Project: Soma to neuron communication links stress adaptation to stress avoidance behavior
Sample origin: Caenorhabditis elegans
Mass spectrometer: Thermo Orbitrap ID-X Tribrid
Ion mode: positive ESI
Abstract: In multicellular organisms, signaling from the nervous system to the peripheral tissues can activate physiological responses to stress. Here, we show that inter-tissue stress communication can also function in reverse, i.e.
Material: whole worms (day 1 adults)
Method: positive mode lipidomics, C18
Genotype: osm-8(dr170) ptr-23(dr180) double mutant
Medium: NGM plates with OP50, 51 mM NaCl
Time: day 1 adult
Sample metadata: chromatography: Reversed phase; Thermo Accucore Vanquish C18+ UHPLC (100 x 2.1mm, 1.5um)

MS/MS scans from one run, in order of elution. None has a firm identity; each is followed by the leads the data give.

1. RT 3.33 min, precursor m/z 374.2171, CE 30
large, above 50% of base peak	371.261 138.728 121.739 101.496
Best ion formula, uncertain: C18H32NO7+. This scan alone may not settle the call. Some main peaks are unassigned, so the spectrum may be mixed. The spectrum may be mixed.

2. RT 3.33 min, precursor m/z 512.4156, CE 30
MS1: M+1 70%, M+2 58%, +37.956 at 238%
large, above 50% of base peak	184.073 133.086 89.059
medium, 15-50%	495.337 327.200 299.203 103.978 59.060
By mass alone: 89.059 C4H9O2+, 59.060 C2H7N2+. Often a marker: 89.059 (polyethylene glycol unit); isomers are possible.

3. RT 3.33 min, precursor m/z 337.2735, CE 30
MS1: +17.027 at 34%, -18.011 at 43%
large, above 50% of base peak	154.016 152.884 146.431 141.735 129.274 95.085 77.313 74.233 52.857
Best ion formula, uncertain: C21H37O3+. This scan alone may not settle the call. Some main peaks are unassigned, so the spectrum may be mixed.

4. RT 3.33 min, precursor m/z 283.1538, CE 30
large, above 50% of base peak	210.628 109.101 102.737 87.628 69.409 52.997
Best ion formula, uncertain: C15H23O5+. This scan alone may not settle the call. Some main peaks are unassigned, so the spectrum may be mixed. The spectrum may be mixed.

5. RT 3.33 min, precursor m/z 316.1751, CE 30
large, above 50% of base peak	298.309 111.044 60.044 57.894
Composition C15H26NO6+; not identified further. This scan alone may not settle the call. The spectrum may be mixed.

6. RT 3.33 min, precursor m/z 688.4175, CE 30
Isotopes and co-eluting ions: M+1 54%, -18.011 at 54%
large, above 50% of base peak	184.073 [C5H15NO4P+]
small, below 15%	688.414 [C35H63NO10P+ (precursor)] 185.077 133.086 89.059 86.097
Ion C35H63NO10P+, likely [M+H]+ of C35H62NO10P; structure open.

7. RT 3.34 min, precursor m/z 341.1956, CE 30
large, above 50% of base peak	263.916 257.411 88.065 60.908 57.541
Best ion formula, uncertain: C18H29O6+. This scan alone may not settle the call. Some main peaks are unassigned, so the spectrum may be mixed. The spectrum may be mixed.

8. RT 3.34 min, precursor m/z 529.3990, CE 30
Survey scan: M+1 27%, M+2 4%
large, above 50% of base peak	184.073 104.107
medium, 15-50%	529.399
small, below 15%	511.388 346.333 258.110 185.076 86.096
Formula candidates: C32H53N2O4+ (score 0.82, explains 80%). Top candidate: [M+H]+ of C32H52N2O4. If C32H53N2O4+: assigned ions: 511.388 C32H51N2O3+, 104.107 C5H14NO+, 86.096 C5H12N+. Precursor loses H2O to 511.388.
